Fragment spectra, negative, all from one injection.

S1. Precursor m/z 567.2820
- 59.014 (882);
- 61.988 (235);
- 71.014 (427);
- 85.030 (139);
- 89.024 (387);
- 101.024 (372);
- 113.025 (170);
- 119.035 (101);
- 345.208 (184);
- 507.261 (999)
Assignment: Neutral losses: C2H4O2 to 507.261. Low-mass fragments fit 113.025 C5H5O3-, 101.024 C4H5O3-, 89.024 C3H5O3-, 71.014 C3H3O2-, 59.014 C2H3O2-. Commonly read as 113.025 (hexuronic acid or hexose fragment), 89.024 (lactate), though other structures fit. Tentative formulas, best first: C29H43O11- (score 0.47, explains 94%); C30H39N4O7- (score 0.21, explains 98%). CE 27.5.

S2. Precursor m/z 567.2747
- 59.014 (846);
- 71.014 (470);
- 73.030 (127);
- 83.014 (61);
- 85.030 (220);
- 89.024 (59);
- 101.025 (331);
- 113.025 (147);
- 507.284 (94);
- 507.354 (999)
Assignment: Low-mass fragments fit 113.025 C5H5O3-, 101.025 C4H5O3-, 85.030 C4H5O2-, 71.014 C3H3O2-, 59.014 C2H3O2-. CE 27.5.

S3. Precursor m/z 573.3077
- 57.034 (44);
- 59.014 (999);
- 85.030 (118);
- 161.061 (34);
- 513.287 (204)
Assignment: Neutral losses: C2H4O2 to 513.287. Tentative formulas, best first: C32H45O9- (score 0.60, explains 100%); C33H49O4S2- (score 0.16, explains 100%); C33H41N4O5- (score 0.08, explains 100%). Top candidate: [M-H]- of C32H46O9. If C32H45O9-: fragments: 513.287 C30H41O7-, 85.030 C4H5O2-, 59.014 C2H3O2-, 57.034 C3H5O-. CE 27.5.

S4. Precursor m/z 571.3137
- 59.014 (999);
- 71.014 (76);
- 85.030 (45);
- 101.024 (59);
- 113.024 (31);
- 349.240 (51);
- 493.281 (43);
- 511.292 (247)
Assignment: Neutral losses: C2H4O2 to 511.292. Fragment formulas: 511.292 C27H43O9-, 71.014 C3H3O2-, 59.014 C2H3O2-. Tentative composition C29H47O11-. CE 27.5.

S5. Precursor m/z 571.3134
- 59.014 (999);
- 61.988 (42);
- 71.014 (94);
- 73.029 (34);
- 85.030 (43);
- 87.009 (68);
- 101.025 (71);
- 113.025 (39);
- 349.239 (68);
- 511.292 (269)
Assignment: Tentative composition C29H47O11-. CE 27.5.

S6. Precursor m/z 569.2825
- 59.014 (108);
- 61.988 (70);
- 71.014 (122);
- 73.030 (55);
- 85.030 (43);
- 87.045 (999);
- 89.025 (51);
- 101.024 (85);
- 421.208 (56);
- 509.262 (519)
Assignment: Neutral losses: C2H4O2 to 509.262. Tentative composition C25H45O14-. CE 27.5.

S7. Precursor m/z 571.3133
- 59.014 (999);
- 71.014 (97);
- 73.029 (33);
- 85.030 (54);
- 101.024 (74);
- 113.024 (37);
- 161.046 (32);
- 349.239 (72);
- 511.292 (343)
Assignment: Neutral losses: C2H4O2 to 511.292. Assigned ions: 511.292 C27H43O9-, 71.014 C3H3O2-, 59.014 C2H3O2-. Tentative composition C29H47O11-. CE 27.5.

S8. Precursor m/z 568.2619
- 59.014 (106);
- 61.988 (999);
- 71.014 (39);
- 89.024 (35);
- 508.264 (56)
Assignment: Low-mass fragments fit 59.014 C2H3O2-. Tentative formulas, best first: C35H39NO4P- (score 0.15, explains 100%). CE 27.5.

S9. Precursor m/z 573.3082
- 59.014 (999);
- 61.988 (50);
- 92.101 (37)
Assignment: Low-mass fragments fit 59.014 C2H3O2-. Tentative formulas, best first: C33H41N4O5- (score 0.16, explains 73%). CE 27.5.

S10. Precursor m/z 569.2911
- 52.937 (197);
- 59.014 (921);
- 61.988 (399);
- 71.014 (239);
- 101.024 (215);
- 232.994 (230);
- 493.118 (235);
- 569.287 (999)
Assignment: Low-mass fragments fit 101.024 C4H5O3-, 71.014 C3H3O2-, 59.014 C2H3O2-. CE 27.5.

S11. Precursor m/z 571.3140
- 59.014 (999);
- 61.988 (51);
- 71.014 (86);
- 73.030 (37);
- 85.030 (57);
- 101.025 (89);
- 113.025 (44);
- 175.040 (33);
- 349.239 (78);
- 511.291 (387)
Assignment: Tentative composition C29H47O11-. CE 27.5.

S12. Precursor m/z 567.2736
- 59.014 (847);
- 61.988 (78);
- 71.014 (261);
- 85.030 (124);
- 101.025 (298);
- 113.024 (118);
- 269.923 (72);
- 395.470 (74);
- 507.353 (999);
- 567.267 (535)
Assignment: Low-mass fragments fit 113.024 C5H5O3-, 101.025 C4H5O3-, 85.030 C4H5O2-, 71.014 C3H3O2-, 59.014 C2H3O2-. CE 27.5.

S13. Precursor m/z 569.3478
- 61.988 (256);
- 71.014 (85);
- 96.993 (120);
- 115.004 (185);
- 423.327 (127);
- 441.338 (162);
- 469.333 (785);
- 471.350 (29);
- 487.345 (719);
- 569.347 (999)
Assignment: Low-mass fragments fit 115.004 C4H3O4-, 71.014 C3H3O2-. CE 27.5.

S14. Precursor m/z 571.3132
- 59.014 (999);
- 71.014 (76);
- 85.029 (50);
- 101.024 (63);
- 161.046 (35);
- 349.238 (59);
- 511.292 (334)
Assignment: Neutral losses: C2H4O2 to 511.292. Fragments: 511.292 C27H43O9-, 101.024 C4H5O3-, 71.014 C3H3O2-, 59.014 C2H3O2-. Tentative composition C29H47O11-. CE 27.5.

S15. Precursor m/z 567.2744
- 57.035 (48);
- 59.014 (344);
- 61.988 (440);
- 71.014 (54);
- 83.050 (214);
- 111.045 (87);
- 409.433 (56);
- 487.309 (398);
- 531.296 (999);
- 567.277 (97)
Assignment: Neutral losses: HPO3 to 487.309. Low-mass fragments fit 111.045 C6H7O2-, 83.050 C5H7O-, 71.014 C3H3O2-, 59.014 C2H3O2-. CE 27.5.

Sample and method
Study organism: Crataegus pinnatifida
Mass spectrometer: Q Exactive
Dataset: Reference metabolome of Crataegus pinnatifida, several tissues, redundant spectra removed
